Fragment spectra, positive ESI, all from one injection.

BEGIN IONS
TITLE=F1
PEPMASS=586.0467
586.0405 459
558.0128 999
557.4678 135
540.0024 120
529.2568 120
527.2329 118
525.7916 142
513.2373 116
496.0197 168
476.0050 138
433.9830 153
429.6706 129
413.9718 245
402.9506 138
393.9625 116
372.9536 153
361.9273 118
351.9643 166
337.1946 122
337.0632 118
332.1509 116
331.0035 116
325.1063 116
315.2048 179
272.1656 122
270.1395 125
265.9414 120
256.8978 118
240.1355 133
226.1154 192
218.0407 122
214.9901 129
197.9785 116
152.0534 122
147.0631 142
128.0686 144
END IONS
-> Precursor loses C2H4 to 558.0128, C2H6O to 540.0024. No confident formula. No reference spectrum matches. Observed at 0.8 min.

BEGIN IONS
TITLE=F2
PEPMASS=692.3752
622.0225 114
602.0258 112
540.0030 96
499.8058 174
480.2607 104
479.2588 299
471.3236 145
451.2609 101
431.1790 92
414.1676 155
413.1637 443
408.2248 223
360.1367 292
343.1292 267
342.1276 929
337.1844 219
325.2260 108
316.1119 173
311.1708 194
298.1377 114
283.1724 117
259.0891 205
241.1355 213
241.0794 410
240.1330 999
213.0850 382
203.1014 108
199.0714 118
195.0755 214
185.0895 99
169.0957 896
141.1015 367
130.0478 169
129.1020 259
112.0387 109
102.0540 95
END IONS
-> By mass alone: 112.0387 C5H6NO2+, 102.0540 C4H8NO2+. No confident formula. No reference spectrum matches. Observed at 2.3 min.

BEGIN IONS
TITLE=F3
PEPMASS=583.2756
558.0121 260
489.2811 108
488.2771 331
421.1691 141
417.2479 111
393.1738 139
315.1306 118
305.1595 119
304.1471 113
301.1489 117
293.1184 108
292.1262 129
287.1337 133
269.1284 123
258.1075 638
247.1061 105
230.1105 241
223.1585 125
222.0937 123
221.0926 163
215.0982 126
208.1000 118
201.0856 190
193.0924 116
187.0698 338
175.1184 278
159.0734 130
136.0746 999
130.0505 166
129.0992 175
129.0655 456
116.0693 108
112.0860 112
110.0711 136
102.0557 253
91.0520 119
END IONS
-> By mass alone: 116.0693 C5H10NO2+, 102.0557 C4H8NO2+. No confident formula. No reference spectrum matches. Observed at 2.4 min.

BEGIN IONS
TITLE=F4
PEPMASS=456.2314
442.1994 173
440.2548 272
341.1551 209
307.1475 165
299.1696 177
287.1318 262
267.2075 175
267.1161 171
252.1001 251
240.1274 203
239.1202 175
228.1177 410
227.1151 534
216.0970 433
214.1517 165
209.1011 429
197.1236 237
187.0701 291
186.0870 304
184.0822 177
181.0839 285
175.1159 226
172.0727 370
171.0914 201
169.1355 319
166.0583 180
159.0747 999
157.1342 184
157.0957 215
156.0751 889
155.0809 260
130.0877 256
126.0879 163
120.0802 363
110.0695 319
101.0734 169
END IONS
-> By mass alone: 157.1342 C8H17N2O+, 120.0802 C8H10N+. Possible markers: 120.0802 (phenylalanine immonium). No confident formula. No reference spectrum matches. Observed at 2.4 min.

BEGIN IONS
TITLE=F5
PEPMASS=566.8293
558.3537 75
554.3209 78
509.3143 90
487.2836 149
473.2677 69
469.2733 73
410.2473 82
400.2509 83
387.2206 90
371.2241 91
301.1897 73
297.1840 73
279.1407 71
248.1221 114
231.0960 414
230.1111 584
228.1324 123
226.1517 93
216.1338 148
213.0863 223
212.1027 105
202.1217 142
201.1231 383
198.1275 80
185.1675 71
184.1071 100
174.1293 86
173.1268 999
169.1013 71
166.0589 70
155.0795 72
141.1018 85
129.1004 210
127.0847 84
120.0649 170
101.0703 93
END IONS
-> By mass alone: 120.0649 C4H10NO3+, 101.0703 C4H9N2O+. No confident formula. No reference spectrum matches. Observed at 2.5 min.

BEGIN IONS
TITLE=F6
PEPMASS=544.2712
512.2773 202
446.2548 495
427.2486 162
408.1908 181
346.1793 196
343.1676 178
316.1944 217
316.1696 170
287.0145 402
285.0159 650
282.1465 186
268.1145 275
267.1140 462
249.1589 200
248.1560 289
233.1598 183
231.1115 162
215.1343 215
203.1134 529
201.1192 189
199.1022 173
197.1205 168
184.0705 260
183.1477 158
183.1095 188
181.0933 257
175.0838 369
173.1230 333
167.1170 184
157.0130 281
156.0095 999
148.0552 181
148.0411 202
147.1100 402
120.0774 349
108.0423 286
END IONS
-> Formula candidates: C30H42NO6S+, score 0.09. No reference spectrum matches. Observed at 2.8 min.

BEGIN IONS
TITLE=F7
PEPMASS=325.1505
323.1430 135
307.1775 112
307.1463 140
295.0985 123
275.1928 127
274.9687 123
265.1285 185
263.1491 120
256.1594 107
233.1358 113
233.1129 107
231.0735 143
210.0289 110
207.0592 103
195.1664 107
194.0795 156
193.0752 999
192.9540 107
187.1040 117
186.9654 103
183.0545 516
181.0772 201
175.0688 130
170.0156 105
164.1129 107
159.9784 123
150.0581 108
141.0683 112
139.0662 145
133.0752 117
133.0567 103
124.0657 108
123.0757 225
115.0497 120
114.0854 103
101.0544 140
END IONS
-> Precursor loses C2H4O2 to 265.1285. No confident formula. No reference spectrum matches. Observed at 3.0 min.

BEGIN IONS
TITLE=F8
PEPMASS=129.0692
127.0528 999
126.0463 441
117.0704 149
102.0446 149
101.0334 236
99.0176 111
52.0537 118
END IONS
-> Ion formula C10H9+; adduct and structure open. Observed at 3.6 min.

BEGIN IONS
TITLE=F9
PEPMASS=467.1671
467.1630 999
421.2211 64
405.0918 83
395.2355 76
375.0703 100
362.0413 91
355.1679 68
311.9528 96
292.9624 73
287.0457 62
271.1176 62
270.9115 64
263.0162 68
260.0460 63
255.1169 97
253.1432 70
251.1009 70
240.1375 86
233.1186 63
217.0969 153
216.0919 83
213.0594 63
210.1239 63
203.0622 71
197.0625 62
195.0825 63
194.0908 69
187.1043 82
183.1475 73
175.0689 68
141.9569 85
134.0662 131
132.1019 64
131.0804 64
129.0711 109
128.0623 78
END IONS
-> Best ion formula, uncertain: C24H28NaO8+. Another ion of the same compound would help confirm this. Observed at 3.7 min.

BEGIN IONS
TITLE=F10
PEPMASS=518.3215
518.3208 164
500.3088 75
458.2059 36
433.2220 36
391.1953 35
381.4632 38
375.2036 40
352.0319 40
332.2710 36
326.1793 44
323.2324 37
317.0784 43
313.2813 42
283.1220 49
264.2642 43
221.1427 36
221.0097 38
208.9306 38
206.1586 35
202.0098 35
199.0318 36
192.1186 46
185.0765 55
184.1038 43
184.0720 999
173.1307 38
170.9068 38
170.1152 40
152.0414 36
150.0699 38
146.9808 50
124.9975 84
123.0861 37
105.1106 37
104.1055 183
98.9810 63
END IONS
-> Peaks explained: 184.0720 C5H15NO4P+, 124.9975 C2H6O4P+, 104.1055 C5H14NO+. Likely formula C26H48NO7P ([M+H]+, ion C26H49NO7P+). Class: Glycerophospholipids. (p = 0.77). Observed at 5.2 min.

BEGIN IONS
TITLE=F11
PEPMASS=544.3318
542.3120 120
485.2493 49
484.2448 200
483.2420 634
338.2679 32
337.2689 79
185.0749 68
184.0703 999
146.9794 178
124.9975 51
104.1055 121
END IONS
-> Peaks explained: 337.2689 C21H37O3+, 104.1055 C5H14NO+. Lipid LPC 20:4 (C28H50NO7P, [M+H]+); chains and positions are not fixed. Observed at 5.6 min.

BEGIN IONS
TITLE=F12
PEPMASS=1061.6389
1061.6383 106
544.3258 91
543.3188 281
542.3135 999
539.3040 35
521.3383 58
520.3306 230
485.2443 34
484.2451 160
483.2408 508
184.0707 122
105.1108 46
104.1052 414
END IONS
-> Ion formula C52H100N2NaO14P2+; adduct and structure open. Another ion of the same compound would help confirm this. Much of the strong signal is not assigned to this ion. Observed at 5.7 min.

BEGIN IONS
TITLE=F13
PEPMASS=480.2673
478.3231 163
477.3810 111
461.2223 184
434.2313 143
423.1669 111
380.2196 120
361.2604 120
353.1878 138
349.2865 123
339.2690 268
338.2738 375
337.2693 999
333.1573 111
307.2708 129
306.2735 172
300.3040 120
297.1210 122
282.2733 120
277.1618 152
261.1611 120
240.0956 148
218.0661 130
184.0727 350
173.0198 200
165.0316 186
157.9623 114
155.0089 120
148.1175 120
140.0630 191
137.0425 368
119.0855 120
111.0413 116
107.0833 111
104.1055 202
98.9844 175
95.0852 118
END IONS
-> Likely the lipid PE 17:1 (C22H42NO8P, [M+H]+). A better scan would help confirm this. (p = 0.82). Observed at 5.7 min.

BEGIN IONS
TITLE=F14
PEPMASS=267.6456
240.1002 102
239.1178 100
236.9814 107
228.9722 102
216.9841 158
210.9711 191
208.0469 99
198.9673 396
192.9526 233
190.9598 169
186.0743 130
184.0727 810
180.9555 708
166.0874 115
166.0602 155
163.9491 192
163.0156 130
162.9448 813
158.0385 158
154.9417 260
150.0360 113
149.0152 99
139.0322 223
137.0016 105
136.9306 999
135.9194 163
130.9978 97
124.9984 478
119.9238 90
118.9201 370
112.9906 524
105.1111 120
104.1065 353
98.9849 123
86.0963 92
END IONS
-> No confident formula. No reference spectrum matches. Observed at 5.9 min.

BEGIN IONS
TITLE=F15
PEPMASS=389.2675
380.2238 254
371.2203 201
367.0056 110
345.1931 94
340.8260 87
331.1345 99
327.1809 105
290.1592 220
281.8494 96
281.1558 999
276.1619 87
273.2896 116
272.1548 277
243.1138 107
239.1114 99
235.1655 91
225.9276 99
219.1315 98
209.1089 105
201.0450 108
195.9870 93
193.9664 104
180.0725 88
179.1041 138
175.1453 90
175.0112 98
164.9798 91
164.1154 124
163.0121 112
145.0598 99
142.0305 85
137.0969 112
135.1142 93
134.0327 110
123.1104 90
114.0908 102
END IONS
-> Ion formula C24H37O4+; adduct and structure open. A better scan would help confirm this. Much of the strong signal is not assigned to this ion. Observed at 6.1 min.

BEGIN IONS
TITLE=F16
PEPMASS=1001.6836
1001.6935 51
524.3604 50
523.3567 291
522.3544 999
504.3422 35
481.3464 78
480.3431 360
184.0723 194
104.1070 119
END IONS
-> Best ion formula, uncertain: C58H94N2NaO10+. Another ion of the same compound would help confirm this. Much of the strong signal is not assigned to this ion. Observed at 6.2 min.

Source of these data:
Organism: Homo sapiens
Instrument: maXis
Study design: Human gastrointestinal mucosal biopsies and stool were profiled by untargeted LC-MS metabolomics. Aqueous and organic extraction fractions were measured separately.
Method: organic extract, maXis
Material: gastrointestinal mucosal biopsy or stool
Dataset: Human dataset
